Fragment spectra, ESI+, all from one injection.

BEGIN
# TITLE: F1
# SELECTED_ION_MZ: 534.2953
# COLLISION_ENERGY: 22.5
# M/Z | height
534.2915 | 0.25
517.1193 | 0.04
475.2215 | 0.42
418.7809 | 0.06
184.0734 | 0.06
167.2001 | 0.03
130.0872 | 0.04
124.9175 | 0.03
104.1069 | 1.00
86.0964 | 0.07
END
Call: Probably LPC 16:0, C24H50NO7P, as [M+K]+. It comes off at 1.9 min.
Peaks:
- 86.0964 = C5H12N+
- 104.1069 = C5H14NO+
- 475.2215 = C21H41KO7P+ (loss of C3H9N)
- 534.2915 = precursor

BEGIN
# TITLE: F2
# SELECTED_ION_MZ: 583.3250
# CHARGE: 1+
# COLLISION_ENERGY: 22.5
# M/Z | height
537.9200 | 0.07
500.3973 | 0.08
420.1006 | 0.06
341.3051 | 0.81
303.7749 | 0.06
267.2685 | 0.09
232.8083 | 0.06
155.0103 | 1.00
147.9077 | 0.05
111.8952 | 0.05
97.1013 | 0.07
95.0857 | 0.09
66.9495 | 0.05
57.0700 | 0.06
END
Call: Probably LPI 18:0, C27H53O12P, as [M+H-H2O]+. It comes off at 2.1 min.
Peaks:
- 57.0700 = C4H9+
- 95.0857 = C7H11+
- 97.1013 = C7H13+
- 155.0103 = C3H8O5P+
- 267.2685 = C18H35O+
- 341.3051 = C21H41O3+

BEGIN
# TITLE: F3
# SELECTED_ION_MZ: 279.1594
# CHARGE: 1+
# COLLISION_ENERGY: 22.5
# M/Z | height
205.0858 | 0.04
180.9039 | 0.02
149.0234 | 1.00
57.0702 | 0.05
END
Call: [M+H]+ of C16H22O4; a weak lead is Dibutyl phthalate, CCCCOC(=O)c1ccccc1C(=O)OCCCC or something close to it. Class: Benzene and substituted derivatives. It comes off at 2.5 min.
Peaks:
- 57.0702 = C4H9+
- 149.0234 = C8H5O3+ (loss of C8H18O)
Structure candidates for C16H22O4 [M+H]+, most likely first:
- Dibutyl phthalate, CCCCOC(=O)c1ccccc1C(=O)OCCCC, p=38%
- Butyl isobutyl phthalate, CCCCOC(=O)c1ccccc1C(=O)OCC(C)C, p=7%
- Octyl hydrogen phthalate, CCCCCCCCOC(=O)c1ccccc1C(=O)O, p=5%
- none of these, p=50%

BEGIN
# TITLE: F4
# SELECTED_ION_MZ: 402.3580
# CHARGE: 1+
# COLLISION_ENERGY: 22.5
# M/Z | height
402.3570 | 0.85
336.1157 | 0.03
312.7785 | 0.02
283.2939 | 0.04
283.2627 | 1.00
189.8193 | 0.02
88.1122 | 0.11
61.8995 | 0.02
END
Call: Best ion formula, uncertain: C23H48NO4+. It comes off at 2.0 min.
Peaks:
- 88.1122 = C5H14N+
- 283.2627 = C18H35O2+ (loss of C5H13NO2)
- 402.3570 = precursor
Structure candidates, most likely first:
- 2-hexadecanoyloxyethyl-bis(2-hydroxyethyl)-methylazanium, CCCCCCCCCCCCCCCC(=O)OCC[N+](C)(CCO)CCO as [M]+, p=5%
- CCCCCCCCCCCCCCCC(=O)OCCN(C)CCOCCO as [M+H]+ (in silico), p=4%
- 12-(oxan-2-yloxy)octadecanoic acid, CCCCCCC(CCCCCCCCCCC(=O)O)OC1CCCCO1 as [M+NH4]+, p=4%
- none of these, p=87%

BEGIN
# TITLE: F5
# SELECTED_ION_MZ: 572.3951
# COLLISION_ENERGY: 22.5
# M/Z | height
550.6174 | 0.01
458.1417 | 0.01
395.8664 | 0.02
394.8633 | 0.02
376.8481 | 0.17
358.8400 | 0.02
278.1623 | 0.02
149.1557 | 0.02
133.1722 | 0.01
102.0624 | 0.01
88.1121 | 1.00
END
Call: Low-mass fragments fit 88.1121 C5H14N+. Ranked ion formulas (unconfirmed): C34H54NO6+ 0.18. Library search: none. It comes off at 2.1 min.

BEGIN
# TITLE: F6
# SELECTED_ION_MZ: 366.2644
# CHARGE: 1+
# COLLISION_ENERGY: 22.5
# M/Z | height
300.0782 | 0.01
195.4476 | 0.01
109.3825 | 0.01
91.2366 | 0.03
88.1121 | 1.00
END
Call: Ion formula C21H36NO4+; adduct and structure open. A better scan would help confirm this. It comes off at 2.3 min.
Peaks:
- 88.1121 = C5H14N+

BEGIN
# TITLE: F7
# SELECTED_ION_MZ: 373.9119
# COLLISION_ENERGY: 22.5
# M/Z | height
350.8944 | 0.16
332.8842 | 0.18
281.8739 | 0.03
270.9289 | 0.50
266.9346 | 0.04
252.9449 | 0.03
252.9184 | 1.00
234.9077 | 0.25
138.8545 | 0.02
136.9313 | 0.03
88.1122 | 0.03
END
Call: Reads as inorganic or metal-containing ion. It comes off at 2.6 min.

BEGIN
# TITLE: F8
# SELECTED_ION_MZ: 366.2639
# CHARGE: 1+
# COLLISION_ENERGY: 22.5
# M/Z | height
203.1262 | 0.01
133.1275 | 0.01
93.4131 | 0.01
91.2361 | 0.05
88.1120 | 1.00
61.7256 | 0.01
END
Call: Best ion formula, uncertain: C21H36NO4+. It comes off at 1.9 min.
Peaks:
- 88.1120 = C5H14N+
Structure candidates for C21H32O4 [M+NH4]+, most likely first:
- CC(=O)C1(O)CCC2C3CCC4CC(O)CCC4(C)C3C(=O)CC21C, p=15%
- none of these, p=85%

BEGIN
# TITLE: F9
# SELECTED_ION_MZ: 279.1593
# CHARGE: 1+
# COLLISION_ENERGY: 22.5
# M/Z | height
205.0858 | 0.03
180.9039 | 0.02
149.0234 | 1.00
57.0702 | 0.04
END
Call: [M+H]+ of C16H22O4; a weak lead is Dibutyl phthalate, CCCCOC(=O)c1ccccc1C(=O)OCCCC or something close to it. Class: Benzene and substituted derivatives. It comes off at 3.2 min.
Peaks:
- 57.0702 = C4H9+
- 149.0234 = C8H5O3+ (loss of C8H18O)
Structure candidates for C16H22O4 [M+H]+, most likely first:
- Dibutyl phthalate, CCCCOC(=O)c1ccccc1C(=O)OCCCC, p=38%
- Butyl isobutyl phthalate, CCCCOC(=O)c1ccccc1C(=O)OCC(C)C, p=10%
- Octyl hydrogen phthalate, CCCCCCCCOC(=O)c1ccccc1C(=O)O, p=6%
- Diisobutyl phthalate, CC(C)COC(=O)c1ccccc1C(=O)OCC(C)C, p=4%
- none of these, p=42%

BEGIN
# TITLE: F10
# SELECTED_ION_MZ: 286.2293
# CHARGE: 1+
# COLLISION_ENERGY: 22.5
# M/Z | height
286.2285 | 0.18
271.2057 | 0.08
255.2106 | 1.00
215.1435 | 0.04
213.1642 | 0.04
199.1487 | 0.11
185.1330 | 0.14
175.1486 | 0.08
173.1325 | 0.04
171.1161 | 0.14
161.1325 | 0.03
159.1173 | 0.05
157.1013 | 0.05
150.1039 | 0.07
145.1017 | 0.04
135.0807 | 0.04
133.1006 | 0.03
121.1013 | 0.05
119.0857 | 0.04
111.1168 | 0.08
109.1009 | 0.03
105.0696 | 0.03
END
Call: Low-mass fragments fit 111.1168 C8H15+. No formula scored well. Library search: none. It comes off at 2.9 min.

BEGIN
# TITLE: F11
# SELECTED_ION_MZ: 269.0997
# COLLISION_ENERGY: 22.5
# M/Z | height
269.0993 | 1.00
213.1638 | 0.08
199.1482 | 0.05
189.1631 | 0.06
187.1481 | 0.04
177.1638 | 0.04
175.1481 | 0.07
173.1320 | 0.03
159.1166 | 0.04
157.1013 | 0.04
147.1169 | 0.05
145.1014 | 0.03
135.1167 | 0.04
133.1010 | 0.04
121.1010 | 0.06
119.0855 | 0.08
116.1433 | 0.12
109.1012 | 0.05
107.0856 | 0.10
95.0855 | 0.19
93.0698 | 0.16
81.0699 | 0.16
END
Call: Best ion formula, uncertain: C17H17OS+. The call may need more than this one scan. The spectrum may be mixed. It comes off at 3.0 min.
Peaks:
- 81.0699 = C6H9+ (loss of C11H8OS)
- 93.0698 = C7H9+ (loss of C10H8OS)
- 95.0855 = C7H11+ (loss of C10H6OS)
- 107.0856 = C8H11+ (loss of C9H6OS)
- 119.0855 = C9H11+ (loss of C8H6OS)
- 121.1010 = C9H13+ (loss of C8H4OS)
- 133.1010 = C10H13+ (loss of C7H4OS)
- 145.1014 = C11H13+ (loss of C6H4OS)
- 157.1013 = C12H13+ (loss of C5H4OS)
- 269.0993 = precursor
Structure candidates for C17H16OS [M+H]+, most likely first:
- 2,4-Diethyl-thioxanthen-9-one, CCc1cc(CC)c2sc3ccccc3c(=O)c2c1, p=26%
- none of these, p=74%

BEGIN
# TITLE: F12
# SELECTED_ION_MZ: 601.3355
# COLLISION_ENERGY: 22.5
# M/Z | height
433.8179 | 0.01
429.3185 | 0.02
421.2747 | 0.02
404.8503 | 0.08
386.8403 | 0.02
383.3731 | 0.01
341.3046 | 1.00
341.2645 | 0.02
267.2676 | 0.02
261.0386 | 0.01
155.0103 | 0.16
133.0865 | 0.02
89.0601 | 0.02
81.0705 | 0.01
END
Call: Probably LPI 18:0, C27H53O12P, as [M+H]+. It comes off at 2.2 min.
Peaks:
- 155.0103 = C3H8O5P+
- 341.3046 = C21H41O3+

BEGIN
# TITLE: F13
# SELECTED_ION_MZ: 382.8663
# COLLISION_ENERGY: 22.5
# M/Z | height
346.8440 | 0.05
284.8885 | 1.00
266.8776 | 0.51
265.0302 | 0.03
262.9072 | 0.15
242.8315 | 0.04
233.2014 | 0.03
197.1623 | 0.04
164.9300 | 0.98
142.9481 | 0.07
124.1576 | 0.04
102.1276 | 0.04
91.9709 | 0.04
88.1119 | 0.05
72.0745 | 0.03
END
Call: Reads as inorganic or metal-containing ion. It comes off at 2.4 min.

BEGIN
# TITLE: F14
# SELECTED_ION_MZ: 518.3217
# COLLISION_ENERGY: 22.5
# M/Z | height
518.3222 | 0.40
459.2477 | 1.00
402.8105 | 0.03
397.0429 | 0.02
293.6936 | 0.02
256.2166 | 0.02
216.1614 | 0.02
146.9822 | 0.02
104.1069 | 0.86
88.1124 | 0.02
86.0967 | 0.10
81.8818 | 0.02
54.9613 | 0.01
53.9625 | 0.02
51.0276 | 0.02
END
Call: Probably LPC 16:0, C24H50NO7P, as [M+Na]+. It comes off at 1.9 min.
Peaks:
- 86.0967 = C5H12N+
- 104.1069 = C5H14NO+
- 459.2477 = C21H41NaO7P+ (loss of C3H9N)
- 518.3222 = precursor

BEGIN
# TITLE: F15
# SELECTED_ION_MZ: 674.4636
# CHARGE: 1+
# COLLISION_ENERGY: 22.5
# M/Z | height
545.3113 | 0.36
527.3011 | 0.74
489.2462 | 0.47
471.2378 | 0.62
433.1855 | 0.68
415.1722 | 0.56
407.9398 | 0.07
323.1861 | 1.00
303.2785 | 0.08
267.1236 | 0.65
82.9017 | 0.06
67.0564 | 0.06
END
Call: [M+NH4]+ of C39H60O8; best candidate, uncertain: CC(C)(C)c1cc(CCC(=O)OCC(CO)(CO)COC(=O)CCc2cc(C(C)(C)C)c(O)c(C(C)(C)C)c2)cc(C(C)(C)C)c1O. It comes off at 2.7 min.
Peaks:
- 267.1236 = C14H19O5+
- 323.1861 = C18H27O5+
- 433.1855 = C23H29O8+
- 489.2462 = C27H37O8+ (loss of C12H27N)
- 545.3113 = C31H45O8+ (loss of C8H19N)
Structure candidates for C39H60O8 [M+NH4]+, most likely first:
- CC(C)(C)c1cc(CCC(=O)OCC(CO)(CO)COC(=O)CCc2cc(C(C)(C)C)c(O)c(C(C)(C)C)c2)cc(C(C)(C)C)c1O, p=70%
- none of these, p=30%

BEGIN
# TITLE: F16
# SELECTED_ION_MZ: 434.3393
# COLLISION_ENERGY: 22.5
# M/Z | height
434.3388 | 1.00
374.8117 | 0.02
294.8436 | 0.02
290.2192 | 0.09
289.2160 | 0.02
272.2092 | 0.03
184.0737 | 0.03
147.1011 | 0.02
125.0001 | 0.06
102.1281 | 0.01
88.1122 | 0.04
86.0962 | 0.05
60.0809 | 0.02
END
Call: Likely formula C23H48NO4P ([M+H]+, ion C23H49NO4P+). It comes off at 2.0 min.
Peaks:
- 60.0809 = C3H10N+
- 86.0962 = C5H12N+
- 88.1122 = C5H14N+
- 102.1281 = C6H16N+
- 125.0001 = C2H6O4P+
- 184.0737 = C5H15NO4P+
- 434.3388 = precursor
Structure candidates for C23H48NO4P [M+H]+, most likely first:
- [(Z)-octadec-8-enyl] 2-(trimethylazaniumyl)ethyl phosphate, CCCCCCCCCC=CCCCCCCCOP(=O)([O-])OCC[N+](C)(C)C, p=12%
- oleylphosphocholine, CCCCCCCCC=CCCCCCCCCOP(=O)([O-])OCC[N+](C)(C)C, p=11%
- [(E)-octadec-2-enyl] 2-(trimethylazaniumyl)ethyl phosphate, CCCCCCCCCCCCCCCC=CCOP(=O)([O-])OCC[N+](C)(C)C, p=10%
- CCCCCCCCCCCCCC=CCCCOP(=O)([O-])OCC[N+](C)(C)C, p=8%
- none of these, p=59%

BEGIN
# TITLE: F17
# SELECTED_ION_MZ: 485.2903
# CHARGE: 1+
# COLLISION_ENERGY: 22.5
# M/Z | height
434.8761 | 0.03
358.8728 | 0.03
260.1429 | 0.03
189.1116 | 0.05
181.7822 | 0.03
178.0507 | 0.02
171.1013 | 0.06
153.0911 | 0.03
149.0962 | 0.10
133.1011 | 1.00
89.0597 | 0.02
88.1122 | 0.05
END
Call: [M+H]+ of C29H40O6, probably CCCc1ccc(C2OC(C(O)CO)C3OC(c4ccc(CCC)cc4)OC(CCC)C3O2)cc1. It comes off at 2.1 min.
Peaks:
- 133.1011 = C10H13+
- 149.0962 = C10H13O+
- 171.1013 = C9H15O3+
- 189.1116 = C9H17O4+
Structure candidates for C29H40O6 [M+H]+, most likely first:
- CCCc1ccc(C2OC(C(O)CO)C3OC(c4ccc(CCC)cc4)OC(CCC)C3O2)cc1, p=71%
- none of these, p=29%

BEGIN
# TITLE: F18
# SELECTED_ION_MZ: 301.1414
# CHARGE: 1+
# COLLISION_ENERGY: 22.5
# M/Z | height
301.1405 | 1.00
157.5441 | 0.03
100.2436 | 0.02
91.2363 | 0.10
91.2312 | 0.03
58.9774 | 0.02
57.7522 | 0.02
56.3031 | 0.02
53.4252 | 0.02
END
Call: Ion formula C16H22NaO4+; adduct and structure open. Another ion of the same compound would help confirm this. It comes off at 3.0 min.

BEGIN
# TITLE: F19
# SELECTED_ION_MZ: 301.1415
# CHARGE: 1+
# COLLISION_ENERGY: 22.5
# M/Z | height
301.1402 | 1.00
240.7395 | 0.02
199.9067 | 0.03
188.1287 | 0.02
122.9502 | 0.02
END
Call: Best ion formula, uncertain: C16H22NaO4+. It comes off at 2.4 min.

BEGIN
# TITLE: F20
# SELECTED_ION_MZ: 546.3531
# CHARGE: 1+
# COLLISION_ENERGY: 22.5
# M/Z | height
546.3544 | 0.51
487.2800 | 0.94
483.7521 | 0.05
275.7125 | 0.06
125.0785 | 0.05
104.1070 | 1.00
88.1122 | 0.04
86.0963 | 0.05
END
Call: A weak lead: LPC 18:0, C26H54NO7P, [M+Na]+. It comes off at 2.8 min.
Peaks:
- 86.0963 = C5H12N+
- 88.1122 = C5H14N+
- 104.1070 = C5H14NO+
- 487.2800 = C23H45NaO7P+ (loss of C3H9N)
- 546.3544 = precursor

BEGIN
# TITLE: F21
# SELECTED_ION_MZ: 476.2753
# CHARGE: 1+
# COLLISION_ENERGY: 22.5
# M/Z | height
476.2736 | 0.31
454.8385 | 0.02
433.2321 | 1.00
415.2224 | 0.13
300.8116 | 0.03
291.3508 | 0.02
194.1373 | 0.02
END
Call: Probably LPE 16:0, C21H44NO7P, as [M+Na]+. It comes off at 2.0 min.
Peaks:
- 415.2224 = C19H37NaO6P+ (loss of C2H7NO)
- 433.2321 = C19H39NaO7P+ (loss of C2H5N)
- 476.2736 = precursor

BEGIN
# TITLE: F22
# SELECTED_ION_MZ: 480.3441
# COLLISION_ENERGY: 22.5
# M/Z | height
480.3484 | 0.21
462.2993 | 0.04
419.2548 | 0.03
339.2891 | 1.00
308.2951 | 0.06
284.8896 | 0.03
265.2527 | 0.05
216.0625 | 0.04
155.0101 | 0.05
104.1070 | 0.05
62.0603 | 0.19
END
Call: A weak lead: LPE O-19:1, C24H50NO6P, [M+H]+. The spectrum may be mixed. It comes off at 2.1 min.
Peaks:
- 62.0603 = C2H8NO+
- 104.1070 = C5H14NO+
- 155.0101 = C3H8O5P+
- 265.2527 = C18H33O+
- 308.2951 = C20H38NO+ (loss of C4H13O5P)
- 339.2891 = C21H39O3+ (loss of C3H12NO3P)
- 480.3484 = precursor

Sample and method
Organism or sample type: Homo sapiens
MS platform: Thermo Q Exactive Orbitrap
Time: 24 h
Strain: HepG2
Method: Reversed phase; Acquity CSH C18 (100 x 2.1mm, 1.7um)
Material: HepG2 cells
Treatment: desaturase inhibitor
Data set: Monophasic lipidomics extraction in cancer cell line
